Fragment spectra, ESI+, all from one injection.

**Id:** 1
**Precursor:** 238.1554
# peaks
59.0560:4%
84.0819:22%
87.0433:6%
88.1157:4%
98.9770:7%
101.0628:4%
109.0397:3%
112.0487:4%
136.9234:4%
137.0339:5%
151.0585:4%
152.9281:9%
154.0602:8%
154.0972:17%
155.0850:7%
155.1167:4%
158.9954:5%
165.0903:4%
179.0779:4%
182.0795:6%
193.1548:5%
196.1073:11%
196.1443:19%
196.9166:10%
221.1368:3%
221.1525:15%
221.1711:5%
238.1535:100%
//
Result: Fragments with one fitting formula: 154.0972 C7H12N3O+, 109.0397 C5H5N2O+, 87.0433 C4H7O2+. Retention 0.3 min.

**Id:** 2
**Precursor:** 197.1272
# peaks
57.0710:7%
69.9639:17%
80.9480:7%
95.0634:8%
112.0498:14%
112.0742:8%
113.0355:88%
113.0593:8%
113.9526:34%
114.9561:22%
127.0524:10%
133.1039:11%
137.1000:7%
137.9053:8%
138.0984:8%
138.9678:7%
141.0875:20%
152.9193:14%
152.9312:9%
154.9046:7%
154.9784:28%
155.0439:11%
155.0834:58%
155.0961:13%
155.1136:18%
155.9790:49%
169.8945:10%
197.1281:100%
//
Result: Ion formula probably C10H17N2O2+. A better scan would help confirm this. Retention 0.2 min.

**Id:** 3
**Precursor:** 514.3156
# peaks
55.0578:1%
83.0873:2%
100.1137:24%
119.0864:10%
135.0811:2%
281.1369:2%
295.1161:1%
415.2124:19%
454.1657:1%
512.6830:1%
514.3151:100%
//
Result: Fragments with one fitting formula: 135.0811 C9H11O+, 119.0864 C9H11+. Retention 0.5 min.

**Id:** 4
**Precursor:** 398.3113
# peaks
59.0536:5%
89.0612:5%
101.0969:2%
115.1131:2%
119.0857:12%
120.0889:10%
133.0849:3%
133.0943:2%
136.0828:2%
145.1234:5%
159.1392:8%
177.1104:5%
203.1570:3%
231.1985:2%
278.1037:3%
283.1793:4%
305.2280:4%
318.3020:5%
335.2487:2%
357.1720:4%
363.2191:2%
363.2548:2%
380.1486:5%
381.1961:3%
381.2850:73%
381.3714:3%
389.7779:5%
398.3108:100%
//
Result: Neutral losses: NH3 to 381.2850. Fragments with one fitting formula: 119.0857 C9H11+. Retention 0.6 min.

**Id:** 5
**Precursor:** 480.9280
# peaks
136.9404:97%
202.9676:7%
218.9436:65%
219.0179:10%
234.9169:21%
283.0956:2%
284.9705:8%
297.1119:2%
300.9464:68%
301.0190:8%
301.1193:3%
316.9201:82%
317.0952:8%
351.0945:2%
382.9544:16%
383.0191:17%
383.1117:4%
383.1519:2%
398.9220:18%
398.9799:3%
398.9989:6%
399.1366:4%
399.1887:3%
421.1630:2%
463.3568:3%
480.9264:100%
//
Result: Likely inorganic or metal-containing ion. Retention 0.4 min.

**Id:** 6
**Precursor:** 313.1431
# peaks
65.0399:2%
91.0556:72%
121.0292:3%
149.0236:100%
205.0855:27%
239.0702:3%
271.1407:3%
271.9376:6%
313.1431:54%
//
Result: [M+H]+ of C19H20O4; a weak lead is Benzyl butyl phthalate, CCCCOC(=O)c1ccccc1C(=O)OCc1ccccc1 or something close to it. The call may need more than this one scan. Retention 0.2 min.
Chance of each structure for C19H20O4 [M+H]+: Benzyl butyl phthalate, CCCCOC(=O)c1ccccc1C(=O)OCc1ccccc1, p=53%; other, p=47%

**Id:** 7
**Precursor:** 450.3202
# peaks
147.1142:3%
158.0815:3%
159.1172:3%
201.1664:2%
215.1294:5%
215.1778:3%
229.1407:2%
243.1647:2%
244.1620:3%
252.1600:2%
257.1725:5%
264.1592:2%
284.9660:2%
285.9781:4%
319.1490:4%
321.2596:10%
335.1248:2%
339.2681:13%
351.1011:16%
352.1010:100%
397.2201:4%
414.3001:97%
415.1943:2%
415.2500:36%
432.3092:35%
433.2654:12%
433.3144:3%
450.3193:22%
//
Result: Neutral losses: 2 H2O to 414.3001. Assigned ions: 432.3092 C26H42NO4+, 414.3001 C26H40NO3+, 339.2681 C24H35O+. Composition C26H44NO5+; not identified further. Retention 0.4 min.

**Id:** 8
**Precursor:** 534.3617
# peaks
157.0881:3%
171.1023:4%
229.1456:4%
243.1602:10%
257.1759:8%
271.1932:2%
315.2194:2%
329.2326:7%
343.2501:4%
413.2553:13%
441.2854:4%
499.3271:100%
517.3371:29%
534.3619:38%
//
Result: Neutral losses: NH3 to 517.3371, H2O + NH3 to 499.3271. Assigned ions: 517.3371 C27H49O9+, 499.3271 C27H47O8+. Ion formula probably C27H52NO9+. Retention 0.5 min.

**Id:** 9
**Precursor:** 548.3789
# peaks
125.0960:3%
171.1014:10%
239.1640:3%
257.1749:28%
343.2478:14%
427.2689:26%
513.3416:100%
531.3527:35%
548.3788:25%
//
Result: Neutral losses: NH3 to 531.3527, H2O + NH3 to 513.3416. Main product ions: 531.3527 C28H51O9+, 513.3416 C28H49O8+, 343.2478 C19H35O5+, 257.1749 C14H25O4+. Ion C28H54NO9+, likely [M+NH4]+ of C28H50O9; structure open. Retention 0.5 min.

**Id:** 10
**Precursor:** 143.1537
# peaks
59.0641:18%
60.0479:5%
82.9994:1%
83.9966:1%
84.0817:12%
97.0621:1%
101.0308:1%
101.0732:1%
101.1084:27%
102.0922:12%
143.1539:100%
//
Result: Neutral losses: C3H9N to 84.0817. Ion formula probably C8H19N2+. Another ion of the same compound would help confirm this. Retention 0.2 min.

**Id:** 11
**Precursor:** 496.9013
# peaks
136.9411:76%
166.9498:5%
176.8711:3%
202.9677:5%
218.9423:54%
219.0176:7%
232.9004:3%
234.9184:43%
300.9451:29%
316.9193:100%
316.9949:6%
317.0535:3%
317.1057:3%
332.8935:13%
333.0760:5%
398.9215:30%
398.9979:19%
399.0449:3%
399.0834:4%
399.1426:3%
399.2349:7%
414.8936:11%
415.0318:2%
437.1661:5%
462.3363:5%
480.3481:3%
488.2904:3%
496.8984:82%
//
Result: Likely inorganic or metal-containing ion. Retention 0.4 min.

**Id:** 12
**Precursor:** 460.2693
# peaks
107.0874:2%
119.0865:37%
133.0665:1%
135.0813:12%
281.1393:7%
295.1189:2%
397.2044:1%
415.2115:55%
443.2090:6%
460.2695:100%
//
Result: Neutral losses: C2H7N to 415.2115. Peaks explained: 415.2115 C24H31O6+, 281.1393 C15H21O5+, 135.0813 C9H11O+, 119.0865 C9H11+. Ion formula probably C26H38NO6+. Retention 0.6 min.

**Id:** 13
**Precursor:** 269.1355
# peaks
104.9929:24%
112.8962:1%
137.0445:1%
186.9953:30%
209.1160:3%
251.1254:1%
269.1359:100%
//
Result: Neutral losses: C2H4O2 to 209.1160. Composition C12H22NaO5+; not identified further. Another ion of the same compound would help confirm this. Retention 0.4 min.

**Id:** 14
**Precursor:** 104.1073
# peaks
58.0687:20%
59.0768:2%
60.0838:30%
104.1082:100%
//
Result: Composition C5H14NO+; not identified further. A better scan would help confirm this. Retention 0.4 min.

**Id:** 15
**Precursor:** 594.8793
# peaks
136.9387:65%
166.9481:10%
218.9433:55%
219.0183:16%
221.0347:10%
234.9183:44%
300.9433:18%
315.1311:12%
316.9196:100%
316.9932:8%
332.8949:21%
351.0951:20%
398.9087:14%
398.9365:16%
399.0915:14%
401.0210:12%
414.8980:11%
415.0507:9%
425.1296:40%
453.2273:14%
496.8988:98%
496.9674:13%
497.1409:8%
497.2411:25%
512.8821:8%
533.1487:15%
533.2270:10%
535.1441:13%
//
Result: Likely inorganic or metal-containing ion. Retention 0.4 min.

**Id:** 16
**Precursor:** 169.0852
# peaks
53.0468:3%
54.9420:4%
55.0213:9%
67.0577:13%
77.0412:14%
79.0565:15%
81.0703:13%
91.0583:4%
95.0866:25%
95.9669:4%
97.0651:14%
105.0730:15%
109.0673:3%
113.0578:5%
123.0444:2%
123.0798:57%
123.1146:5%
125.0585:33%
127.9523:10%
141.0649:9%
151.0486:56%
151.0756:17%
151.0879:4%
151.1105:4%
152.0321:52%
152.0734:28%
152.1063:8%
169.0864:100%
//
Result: Neutral losses: H2O to 151.0756, CH2O2 to 123.0798. Composition C9H13O3+; not identified further. A better scan would help confirm this. Retention 0.4 min.

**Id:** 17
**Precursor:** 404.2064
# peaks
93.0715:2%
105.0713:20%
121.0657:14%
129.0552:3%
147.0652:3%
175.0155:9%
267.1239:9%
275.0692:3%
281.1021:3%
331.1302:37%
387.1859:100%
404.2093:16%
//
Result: Fragments: 267.1239 C14H19O5+, 121.0657 C8H9O+. Ion formula probably C22H30NO6+. Much of the strong signal is not assigned to this ion. Retention 0.6 min.

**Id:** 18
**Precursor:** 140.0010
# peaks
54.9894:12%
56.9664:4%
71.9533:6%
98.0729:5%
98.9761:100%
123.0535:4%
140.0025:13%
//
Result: Likely inorganic or metal-containing ion. Retention 0.2 min.

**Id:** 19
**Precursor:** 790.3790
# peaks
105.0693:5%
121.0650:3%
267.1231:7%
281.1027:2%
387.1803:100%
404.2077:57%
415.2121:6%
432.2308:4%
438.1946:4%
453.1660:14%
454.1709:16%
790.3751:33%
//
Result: Ion formula probably C44H56NO12+. Another ion of the same compound would help confirm this. Retention 0.6 min.

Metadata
Sample origin: Homo sapiens
Run details: method: positive mode; material: postmortem serum; clinical group: Sudden Infant Death Syndrome
Data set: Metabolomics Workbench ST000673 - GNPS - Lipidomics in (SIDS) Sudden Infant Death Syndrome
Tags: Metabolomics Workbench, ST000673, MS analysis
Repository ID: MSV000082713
